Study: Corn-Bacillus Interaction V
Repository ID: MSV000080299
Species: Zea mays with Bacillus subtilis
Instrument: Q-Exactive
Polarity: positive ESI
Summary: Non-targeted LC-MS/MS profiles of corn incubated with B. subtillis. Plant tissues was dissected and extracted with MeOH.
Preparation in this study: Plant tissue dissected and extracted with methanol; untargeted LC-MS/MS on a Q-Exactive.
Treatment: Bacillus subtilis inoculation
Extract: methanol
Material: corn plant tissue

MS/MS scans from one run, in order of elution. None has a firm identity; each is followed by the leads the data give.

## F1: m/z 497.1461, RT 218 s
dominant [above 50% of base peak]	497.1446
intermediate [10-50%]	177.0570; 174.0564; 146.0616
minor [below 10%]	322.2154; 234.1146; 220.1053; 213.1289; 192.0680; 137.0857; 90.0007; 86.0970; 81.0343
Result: Small ions: 86.0970 C5H12N+, 81.0343 C5H5O+. Possible markers: 86.0970 (leucine or isoleucine immonium). Formula: undetermined. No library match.

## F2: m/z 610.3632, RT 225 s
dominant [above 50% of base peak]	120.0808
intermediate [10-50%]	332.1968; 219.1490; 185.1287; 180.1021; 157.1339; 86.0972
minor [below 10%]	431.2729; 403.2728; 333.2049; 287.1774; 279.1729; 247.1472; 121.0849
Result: Small ions: 157.1339 C8H17N2O+, 120.0808 C8H10N+, 86.0972 C5H12N+. Possible markers: 120.0808 (phenylalanine immonium), 86.0972 (leucine or isoleucine immonium). Formula: undetermined. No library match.

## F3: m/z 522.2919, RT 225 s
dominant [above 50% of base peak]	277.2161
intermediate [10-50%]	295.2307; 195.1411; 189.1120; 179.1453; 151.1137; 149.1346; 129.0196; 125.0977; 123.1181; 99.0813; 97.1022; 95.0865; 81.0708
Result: Small ions: 99.0813 C6H11O+. Formula: undetermined. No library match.

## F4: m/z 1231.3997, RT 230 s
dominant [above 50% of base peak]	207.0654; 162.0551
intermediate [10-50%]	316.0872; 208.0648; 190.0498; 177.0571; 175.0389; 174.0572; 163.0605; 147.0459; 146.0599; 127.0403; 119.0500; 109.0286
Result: Small ions: 109.0286 C6H5O2+. Formula: undetermined. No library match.

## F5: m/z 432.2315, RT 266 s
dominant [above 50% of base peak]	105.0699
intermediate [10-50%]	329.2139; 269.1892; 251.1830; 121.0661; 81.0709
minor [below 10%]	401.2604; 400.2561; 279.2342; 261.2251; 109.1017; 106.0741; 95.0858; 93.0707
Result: Small ions: 105.0699 C8H9+, 95.0858 C7H11+, 93.0707 C7H9+. Candidate ion formulas, none certain: C23H34N3O3S+ (score 0.17, explains 66%). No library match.

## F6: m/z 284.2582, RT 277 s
dominant [above 50% of base peak]	266.2478 [C17H32NO+ (loss of H2O)]
intermediate [10-50%]	267.2549; 267.1265; 107.0501 [C7H7O+ (loss of C10H27NO)]; 95.0865 [C7H11+ (loss of C10H23NO2)]; 81.0706 [C6H9+]
minor [below 10%]	236.2395; 225.1297; 197.0143; 109.1021 [C8H13+ (loss of C9H21NO2)]; 107.0862 [C8H11+ (loss of C9H23NO2)]; 97.1021 [C7H13+ (loss of C10H21NO2)]; 83.0862 [C6H11+]; 79.0549 [C6H7+]
Result: Ion formula probably C17H34NO2+. The call may need more than this one scan. Confidence 0.76.

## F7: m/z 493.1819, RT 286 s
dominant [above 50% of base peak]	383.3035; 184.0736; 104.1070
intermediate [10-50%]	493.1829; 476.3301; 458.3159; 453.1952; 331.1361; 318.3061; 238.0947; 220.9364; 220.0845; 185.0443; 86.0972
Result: Small ions: 104.1070 C5H14NO+, 86.0972 C5H12N+. Possible markers: 104.1070 (choline). Formula: undetermined. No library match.

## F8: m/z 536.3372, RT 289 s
dominant [above 50% of base peak]	184.0733 [C5H15NO4P+]; 104.1070 [C5H14NO+]
intermediate [10-50%]	124.0869; 86.0965 [C5H12N+]
minor [below 10%]	518.3298; 476.2307; 125.0012; 123.0923; 122.0972; 119.0866; 105.1110; 105.0706
Result: A weak lead: LPC 18:2;O, C26H50NO8P, [M+H]+. Confidence 0.93.

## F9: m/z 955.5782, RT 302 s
dominant [above 50% of base peak]	104.1070 [C5H14NO+]
intermediate [10-50%]	542.3215; 484.2512; 483.2480; 337.2728 [C21H37O3+]; 184.0759 [C12H10NO+]; 146.9817; 86.0965 [C5H12N+]
minor [below 10%]	543.3310; 478.3030 [C23H44NO9+]; 460.2898; 338.2822 [C17H41NO3P+]; 105.1114; 95.0863
Result: A weak lead: LPE 18:2, C23H44NO7P, [2M+H]+. Another ion of the same compound would help confirm this. Confidence 0.65.

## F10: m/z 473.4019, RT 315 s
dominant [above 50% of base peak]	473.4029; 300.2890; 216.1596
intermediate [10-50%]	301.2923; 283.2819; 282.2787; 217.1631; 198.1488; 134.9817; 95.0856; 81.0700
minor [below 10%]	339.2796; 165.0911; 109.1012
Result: Small ions: 109.1012 C8H13+, 95.0856 C7H11+, 81.0700 C6H9+. Formula: undetermined. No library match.

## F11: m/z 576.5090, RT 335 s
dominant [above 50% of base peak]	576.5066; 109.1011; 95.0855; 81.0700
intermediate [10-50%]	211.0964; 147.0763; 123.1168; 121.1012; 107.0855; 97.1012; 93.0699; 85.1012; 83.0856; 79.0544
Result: Small ions: 147.0763 C5H11N2O3+, 123.1168 C9H15+, 121.1012 C9H13+, 109.1011 C8H13+, 107.0855 C8H11+, 97.1012 C7H13+, 95.0855 C7H11+, 93.0699 C7H9+, 85.1012 C6H13+, 83.0856 C6H11+, 81.0700 C6H9+, 79.0544 C6H7+. Candidate ion formulas, none certain: C35H66N3O3+ (score 0.24, explains 89%). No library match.

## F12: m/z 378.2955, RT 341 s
dominant [above 50% of base peak]	378.2987 [C21H41NNaO3+ precursor]; 151.0984 [C9H13NO+•]; 118.0863 [C5H12NO2+]
intermediate [10-50%]	337.1743; 179.0933; 156.1404; 121.1026; 116.0719; 109.1022; 95.0857 [C7H11+]; 89.0598; 87.0442 [C4H7O2+]; 85.1012 [C6H13+]; 81.0707 [C6H9+]
Result: [M+Na]+ of C21H41NO3; a weak lead is N-Palmitoyl valine, CCCCCCCCCCCCCCCC(=O)NC(C(=O)O)C(C)C or something close to it. Another ion of the same compound would help confirm this. Confidence 0.57.

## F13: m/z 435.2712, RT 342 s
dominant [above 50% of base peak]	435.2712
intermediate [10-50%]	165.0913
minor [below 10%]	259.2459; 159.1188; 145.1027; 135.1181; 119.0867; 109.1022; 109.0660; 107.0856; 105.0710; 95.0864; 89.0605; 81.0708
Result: Ion formula C23H40NaO6+; adduct and structure open. Another ion of the same compound would help confirm this.

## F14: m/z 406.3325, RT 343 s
dominant [above 50% of base peak]	166.0863 [C9H12NO2+]; 121.0842; 120.0808 [C8H10N+]
intermediate [10-50%]	195.1226; 167.0897; 157.1012 [C12H13+]; 146.1194; 145.1011 [C11H13+]; 133.1027; 133.0859; 119.0855 [C9H11+]; 95.0855 [C7H11+]; 89.0597; 86.0965 [C5H12N+]
Result: Ion formula probably C25H44NO3+. Confidence 0.66.
Ranked candidates for C25H43NO3 [M+H]+: Minaxolone, CCOC1CC2(C)C(CCC3C4CCC(C(C)=O)C4(C)CC(N(C)C)C32)CC1O: 0.25 | something else: 0.75

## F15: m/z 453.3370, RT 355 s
dominant [above 50% of base peak]	81.0700 [C6H9+]
intermediate [10-50%]	229.1222 [C15H17O2+]; 217.1225 [C14H17O2+]; 203.1065 [C13H15O2+]; 189.0936; 177.0910 [C11H13O2+]; 165.0914 [C10H13O2+]; 137.1325 [C10H17+]; 123.1183; 121.1012 [C9H13+]; 109.1012 [C8H13+]; 107.0854 [C8H11+]; 95.0856 [C7H11+]; 93.0700 [C7H9+]
Result: Ion formula probably C30H45O3+. Confidence 0.51.

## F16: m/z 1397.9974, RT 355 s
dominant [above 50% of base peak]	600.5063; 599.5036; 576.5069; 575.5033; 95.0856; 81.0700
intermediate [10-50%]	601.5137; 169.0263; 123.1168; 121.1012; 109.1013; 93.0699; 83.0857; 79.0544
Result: Small ions: 123.1168 C9H15+, 121.1012 C9H13+, 109.1013 C8H13+, 95.0856 C7H11+, 93.0699 C7H9+, 83.0857 C6H11+, 81.0700 C6H9+, 79.0544 C6H7+. Formula: undetermined. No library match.

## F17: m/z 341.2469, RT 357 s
dominant [above 50% of base peak]	205.1223 [C13H17O2+ (loss of C10H16)]; 165.0911 [C10H13O2+ (loss of C13H20)]
intermediate [10-50%]	207.1014; 206.1259; 167.0702; 163.1504; 123.1169 [C9H15+]; 121.1013 [C9H13+]; 81.0700 [C6H9+]
minor [below 10%]	191.1095; 179.1092; 166.0966; 109.1024; 95.0863 [C7H11+]
Result: Ion formula C23H33O2+; adduct and structure open. A better scan would help confirm this. Confidence 0.95.
Ranked candidates for C23H32O2 [M+H]+: C#CC1(C(C)=O)CCC2C3CCC4CC(=O)CCC4(C)C3CCC21C: 0.04 | Medrogestone, CC(=O)C1(C)CCC2C3C=C(C)C4=CC(=O)CCC4(C)C3CCC21C: 0.04 | Dimethisterone, CC#CC1(O)CCC2C3CC(C)C4=CC(=O)CCC4(C)C3CCC21C: 0.04 | C=C1CC2C3CCC(C(C)=O)C3(C)CCC2C2(C)C1=CC(=O)CC2C: 0.03 | something else: 0.85

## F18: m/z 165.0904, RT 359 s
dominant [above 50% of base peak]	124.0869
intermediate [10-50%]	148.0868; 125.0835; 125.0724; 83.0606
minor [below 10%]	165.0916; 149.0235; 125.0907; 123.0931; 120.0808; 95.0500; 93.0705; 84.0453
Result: Small ions: 148.0868 C8H10N3+, 124.0869 C6H10N3+, 120.0808 C8H10N+. Formula: undetermined. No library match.

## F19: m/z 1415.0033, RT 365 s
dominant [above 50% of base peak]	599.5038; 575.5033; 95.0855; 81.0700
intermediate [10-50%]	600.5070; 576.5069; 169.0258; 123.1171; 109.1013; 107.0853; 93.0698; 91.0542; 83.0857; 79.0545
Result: Small ions: 123.1171 C9H15+, 109.1013 C8H13+, 107.0853 C8H11+, 95.0855 C7H11+, 93.0698 C7H9+, 91.0542 C7H7+, 83.0857 C6H11+, 81.0700 C6H9+, 79.0545 C6H7+. Possible markers: 91.0542 (benzyl or tropylium). Formula: undetermined. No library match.

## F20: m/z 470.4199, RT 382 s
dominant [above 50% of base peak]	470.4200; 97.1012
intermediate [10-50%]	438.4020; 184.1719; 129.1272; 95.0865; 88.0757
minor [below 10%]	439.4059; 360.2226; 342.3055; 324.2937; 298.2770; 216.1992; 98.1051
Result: Candidate ion formulas, none certain: C28H56NO4+ (score 0.67, explains 40%). Under C28H56NO4+: fragments: 129.1272 C8H17O+, 97.1012 C7H13+, 95.0865 C7H11+, 88.0757 C4H10NO+. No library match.

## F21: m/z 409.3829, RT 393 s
dominant [above 50% of base peak]	409.3853 [C30H49+ precursor]; 123.1169 [C9H15+]; 109.1012 [C8H13+]; 95.0856 [C7H11+]; 81.0700 [C6H9+]
intermediate [10-50%]	177.1638 [C13H21+]; 163.1503; 161.1326 [C12H17+]; 149.1344; 137.1339; 135.1168 [C10H15+]; 133.1013 [C10H13+]; 121.1026; 107.0855 [C8H11+]
Result: Ion formula C30H49+; adduct and structure open. A better scan would help confirm this. Confidence 0.98.

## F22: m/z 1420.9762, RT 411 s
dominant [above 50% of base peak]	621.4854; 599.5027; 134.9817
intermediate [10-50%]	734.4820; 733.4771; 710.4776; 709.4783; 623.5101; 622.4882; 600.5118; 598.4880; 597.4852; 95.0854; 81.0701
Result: Small ions: 95.0854 C7H11+, 81.0701 C6H9+. Formula: undetermined. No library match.
